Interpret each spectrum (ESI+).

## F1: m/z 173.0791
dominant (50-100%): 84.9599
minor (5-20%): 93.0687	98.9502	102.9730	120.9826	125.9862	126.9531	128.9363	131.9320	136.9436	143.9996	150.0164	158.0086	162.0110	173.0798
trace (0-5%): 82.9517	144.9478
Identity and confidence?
Reads as inorganic or metal-containing ion. (p = 0.80). Observed at 140 s.

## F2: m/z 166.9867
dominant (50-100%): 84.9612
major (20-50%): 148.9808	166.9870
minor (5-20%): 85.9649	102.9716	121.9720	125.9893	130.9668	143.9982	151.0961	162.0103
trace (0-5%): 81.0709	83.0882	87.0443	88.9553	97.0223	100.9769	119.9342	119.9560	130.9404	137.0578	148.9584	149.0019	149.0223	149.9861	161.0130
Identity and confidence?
Reads as inorganic or metal-containing ion. (p = 0.80). Observed at 144 s.

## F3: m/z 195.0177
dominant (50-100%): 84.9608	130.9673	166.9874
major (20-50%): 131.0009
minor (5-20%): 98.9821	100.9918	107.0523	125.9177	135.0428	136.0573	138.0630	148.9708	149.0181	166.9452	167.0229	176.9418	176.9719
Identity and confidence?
Reads as inorganic or metal-containing ion. (p = 0.65). Observed at 144 s.

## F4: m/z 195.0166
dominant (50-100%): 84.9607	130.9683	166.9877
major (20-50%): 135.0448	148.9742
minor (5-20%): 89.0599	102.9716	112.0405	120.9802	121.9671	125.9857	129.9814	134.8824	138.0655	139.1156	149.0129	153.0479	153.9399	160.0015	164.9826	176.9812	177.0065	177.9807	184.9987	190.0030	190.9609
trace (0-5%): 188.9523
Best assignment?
Reads as inorganic or metal-containing ion. (p = 0.65). Observed at 146 s.

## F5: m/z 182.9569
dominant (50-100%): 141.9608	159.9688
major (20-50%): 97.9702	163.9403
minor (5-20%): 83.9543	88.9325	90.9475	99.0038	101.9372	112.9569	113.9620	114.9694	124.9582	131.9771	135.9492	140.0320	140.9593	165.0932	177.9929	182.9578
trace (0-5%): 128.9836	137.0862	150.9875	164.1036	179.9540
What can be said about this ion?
Reads as inorganic or metal-containing ion. (p = 0.80). Observed at 148 s.

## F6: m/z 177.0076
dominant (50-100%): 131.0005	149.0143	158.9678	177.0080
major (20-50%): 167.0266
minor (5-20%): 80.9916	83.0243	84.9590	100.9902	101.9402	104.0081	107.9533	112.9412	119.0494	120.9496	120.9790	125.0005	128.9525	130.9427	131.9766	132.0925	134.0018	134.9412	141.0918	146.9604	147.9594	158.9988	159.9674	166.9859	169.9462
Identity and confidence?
Reads as iron adduct ion (FeC4H11NO3+). A better scan would help confirm this. (p = 0.78). Observed at 150 s.

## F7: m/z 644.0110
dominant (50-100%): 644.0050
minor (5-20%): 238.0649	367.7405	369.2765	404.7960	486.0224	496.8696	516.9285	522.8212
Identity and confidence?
Reads as inorganic or metal-containing ion. (p = 0.65). Observed at 153 s.

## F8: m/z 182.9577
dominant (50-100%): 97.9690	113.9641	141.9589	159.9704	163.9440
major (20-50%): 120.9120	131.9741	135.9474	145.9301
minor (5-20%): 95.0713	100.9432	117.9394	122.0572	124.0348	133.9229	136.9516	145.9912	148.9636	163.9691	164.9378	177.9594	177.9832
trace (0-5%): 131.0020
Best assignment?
Reads as inorganic or metal-containing ion. (p = 0.80). Observed at 154 s.

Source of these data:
Mass spectrometer: maXis 4G
Run type: blank
Study: Nobel twin study blood plasma
